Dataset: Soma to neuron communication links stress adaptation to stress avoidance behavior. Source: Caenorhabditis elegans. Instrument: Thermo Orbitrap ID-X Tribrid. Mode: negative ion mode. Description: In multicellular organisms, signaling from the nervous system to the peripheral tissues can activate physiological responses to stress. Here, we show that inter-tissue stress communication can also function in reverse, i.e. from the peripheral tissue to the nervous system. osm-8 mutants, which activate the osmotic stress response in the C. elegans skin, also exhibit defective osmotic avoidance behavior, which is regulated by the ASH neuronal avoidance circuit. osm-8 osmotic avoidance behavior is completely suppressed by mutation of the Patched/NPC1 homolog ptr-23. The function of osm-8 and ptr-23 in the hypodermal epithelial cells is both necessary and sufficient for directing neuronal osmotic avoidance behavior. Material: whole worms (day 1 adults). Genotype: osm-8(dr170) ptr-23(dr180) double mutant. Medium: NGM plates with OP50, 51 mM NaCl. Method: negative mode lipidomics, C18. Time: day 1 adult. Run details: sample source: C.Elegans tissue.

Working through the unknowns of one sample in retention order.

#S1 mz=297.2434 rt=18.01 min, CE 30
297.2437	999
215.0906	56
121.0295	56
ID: Ion formula C18H33O3-; adduct and structure open. This scan alone may not settle the call. The spectrum may be mixed.

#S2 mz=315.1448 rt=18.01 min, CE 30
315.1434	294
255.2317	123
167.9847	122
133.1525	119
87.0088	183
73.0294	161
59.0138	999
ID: Ion formula C15H23O7-; adduct and structure open. This scan alone may not settle the call.
Peak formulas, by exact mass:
  59.0138: C2H3O2-
  73.0294: C3H5O2-
  87.0088: C3H3O3-
  315.1434: C15H23O7- (precursor)

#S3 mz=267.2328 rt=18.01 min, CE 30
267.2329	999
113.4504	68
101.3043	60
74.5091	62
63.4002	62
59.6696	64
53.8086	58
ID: Tentative composition C17H31O2-. This scan alone may not settle the call.

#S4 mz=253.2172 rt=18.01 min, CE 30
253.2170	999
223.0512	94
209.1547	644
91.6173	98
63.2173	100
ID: Ion formula C16H29O2-; adduct and structure open. This scan alone may not settle the call. The spectrum may be mixed.
Peak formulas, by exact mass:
  209.1547: C13H21O2-
  253.2170: C16H29O2- (precursor)

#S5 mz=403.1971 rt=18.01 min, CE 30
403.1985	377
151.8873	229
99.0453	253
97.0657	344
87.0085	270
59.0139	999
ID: Tentative composition C19H31O9-. The spectrum may be mixed.
Peak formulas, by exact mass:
  59.0139: C2H3O2-
  87.0085: C3H3O3-
  97.0657: C6H9O-
  99.0453: C5H7O2-
  403.1985: C19H31O9- (precursor)

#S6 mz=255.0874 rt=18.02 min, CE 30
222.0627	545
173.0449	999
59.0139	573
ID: Tentative composition C12H15O6-. The spectrum may be mixed.
Peak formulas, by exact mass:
  59.0139: C2H3O2-
  173.0449: C7H9O5-

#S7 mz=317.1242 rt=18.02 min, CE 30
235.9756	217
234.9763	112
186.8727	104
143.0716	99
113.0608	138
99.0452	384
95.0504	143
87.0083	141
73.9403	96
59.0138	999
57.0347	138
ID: Ion formula C14H21O8-; adduct and structure open. This scan alone may not settle the call. The spectrum may be mixed.
Peak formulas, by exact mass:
  57.0347: C3H5O-
  59.0138: C2H3O2-
  87.0083: C3H3O3-
  95.0504: C6H7O-
  99.0452: C5H7O2-
  113.0608: C6H9O2-
  143.0716: C7H11O3-

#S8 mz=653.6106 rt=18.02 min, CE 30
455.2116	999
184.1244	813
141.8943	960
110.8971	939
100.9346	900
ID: Tentative composition C40H79N2O4-. The selected precursor is its M+2 isotope peak.

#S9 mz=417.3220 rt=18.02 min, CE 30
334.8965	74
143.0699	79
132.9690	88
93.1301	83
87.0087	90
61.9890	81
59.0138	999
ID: Tentative composition C23H45O6-. The spectrum may be mixed.
Peak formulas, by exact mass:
  59.0138: C2H3O2-
  87.0087: C3H3O3-

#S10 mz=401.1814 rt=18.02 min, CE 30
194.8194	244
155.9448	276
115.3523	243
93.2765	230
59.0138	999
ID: Tentative composition C19H29O9-. The spectrum may be mixed.
Peak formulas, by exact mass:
  59.0138: C2H3O2-

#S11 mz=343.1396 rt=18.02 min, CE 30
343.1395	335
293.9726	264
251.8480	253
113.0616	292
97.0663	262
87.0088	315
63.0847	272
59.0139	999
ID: Ion formula C16H23O8-; adduct and structure open. This scan alone may not settle the call. The spectrum may be mixed.
Peak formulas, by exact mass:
  59.0139: C2H3O2-
  87.0088: C3H3O3-
  97.0663: C6H9O-
  113.0616: C6H9O2-
  343.1395: C16H23O8- (precursor)

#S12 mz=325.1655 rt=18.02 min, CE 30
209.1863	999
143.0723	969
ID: Tentative composition C17H25O6-. Another ion of the same compound would help confirm this. The spectrum may be mixed.

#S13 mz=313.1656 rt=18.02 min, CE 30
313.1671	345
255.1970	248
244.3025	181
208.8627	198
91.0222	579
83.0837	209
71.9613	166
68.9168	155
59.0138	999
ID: Tentative composition C16H25O6-. This scan alone may not settle the call. The spectrum may be mixed.

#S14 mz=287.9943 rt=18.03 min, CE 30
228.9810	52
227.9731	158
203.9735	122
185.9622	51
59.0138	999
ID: Mass differences fit C2H4O2 to 227.9731. Tentative formulas, best first: C8H8N3O5P2- 0.58; C6H11NO8PS- 0.21. If right, neutral C8H9N3O5P2, [M-H]-. If C8H8N3O5P2-: peaks explained: 227.9731 C6H4N3O3P2-, 203.9735 C4H4N3O3P2-, 59.0138 C2H3O2-.

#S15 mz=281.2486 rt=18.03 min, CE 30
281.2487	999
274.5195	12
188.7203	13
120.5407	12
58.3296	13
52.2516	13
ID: Tentative composition C18H33O2-. This scan alone may not settle the call.

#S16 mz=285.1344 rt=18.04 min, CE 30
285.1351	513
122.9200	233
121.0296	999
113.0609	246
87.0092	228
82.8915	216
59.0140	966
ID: Tentative composition C14H21O6-. The spectrum may be mixed.
Peak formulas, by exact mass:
  59.0140: C2H3O2-
  87.0092: C3H3O3-
  113.0609: C6H9O2-
  121.0296: C7H5O2-
  285.1351: C14H21O6- (precursor)

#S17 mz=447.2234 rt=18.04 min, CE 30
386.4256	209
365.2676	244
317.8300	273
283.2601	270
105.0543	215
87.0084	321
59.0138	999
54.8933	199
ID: Tentative composition C21H35O10-.

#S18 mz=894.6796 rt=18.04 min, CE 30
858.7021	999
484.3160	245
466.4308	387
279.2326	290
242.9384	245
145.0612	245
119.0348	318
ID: Mass differences fit HCl to 858.7021.

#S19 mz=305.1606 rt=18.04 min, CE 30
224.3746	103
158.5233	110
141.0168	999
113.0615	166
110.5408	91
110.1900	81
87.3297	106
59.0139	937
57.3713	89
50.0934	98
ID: Tentative composition C14H25O7-. This scan alone may not settle the call. Some main peaks are unassigned, so the spectrum may be mixed. The spectrum may be mixed.

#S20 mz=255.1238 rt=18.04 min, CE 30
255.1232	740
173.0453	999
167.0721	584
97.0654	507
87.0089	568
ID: Tentative composition C13H19O5-. The spectrum may be mixed.
Peak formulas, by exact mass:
  87.0089: C3H3O3-
  97.0654: C6H9O-
  167.0721: C9H11O3-
  173.0453: C7H9O5-
  255.1232: C13H19O5- (precursor)

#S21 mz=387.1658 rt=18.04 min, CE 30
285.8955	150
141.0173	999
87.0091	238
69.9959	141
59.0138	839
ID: Tentative composition C18H27O9-. The spectrum may be mixed.

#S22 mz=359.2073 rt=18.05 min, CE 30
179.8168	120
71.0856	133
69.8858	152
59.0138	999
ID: Tentative composition C18H31O7-. The spectrum may be mixed.
Peak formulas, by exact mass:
  59.0138: C2H3O2-

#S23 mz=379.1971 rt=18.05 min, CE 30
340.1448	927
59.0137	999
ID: Tentative composition C17H31O9-. Another ion of the same compound would help confirm this.
Peak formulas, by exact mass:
  59.0137: C2H3O2-

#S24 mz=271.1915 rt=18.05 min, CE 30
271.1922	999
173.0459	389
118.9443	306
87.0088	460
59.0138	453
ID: Tentative composition C15H27O4-. The spectrum may be mixed.
Peak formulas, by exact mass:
  59.0138: C2H3O2-
  87.0088: C3H3O3-
  271.1922: C15H27O4- (precursor)

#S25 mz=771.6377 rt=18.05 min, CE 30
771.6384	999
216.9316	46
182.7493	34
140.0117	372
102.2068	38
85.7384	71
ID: Likely formula C44H89N2O6P ([M-H]-, ion C44H88N2O6P-). This scan alone may not settle the call.
Peak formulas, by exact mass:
  140.0117: C2H7NO4P-
  771.6384: C44H88N2O6P- (precursor)

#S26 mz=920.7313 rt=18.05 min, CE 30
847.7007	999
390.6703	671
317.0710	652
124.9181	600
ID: Tentative composition C51H100NO12-. The selected precursor is its M+2 isotope peak.

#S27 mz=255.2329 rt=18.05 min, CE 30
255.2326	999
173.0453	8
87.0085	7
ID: Tentative composition C16H31O2-. This scan alone may not settle the call.

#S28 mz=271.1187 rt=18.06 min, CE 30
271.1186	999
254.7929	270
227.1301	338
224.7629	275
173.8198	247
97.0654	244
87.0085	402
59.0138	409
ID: Tentative composition C13H19O6-.

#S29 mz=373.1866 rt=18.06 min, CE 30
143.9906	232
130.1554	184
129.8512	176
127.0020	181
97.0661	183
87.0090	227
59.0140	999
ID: Tentative composition C18H29O8-.
Peak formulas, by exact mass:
  59.0140: C2H3O2-
  87.0090: C3H3O3-
  97.0661: C6H9O-
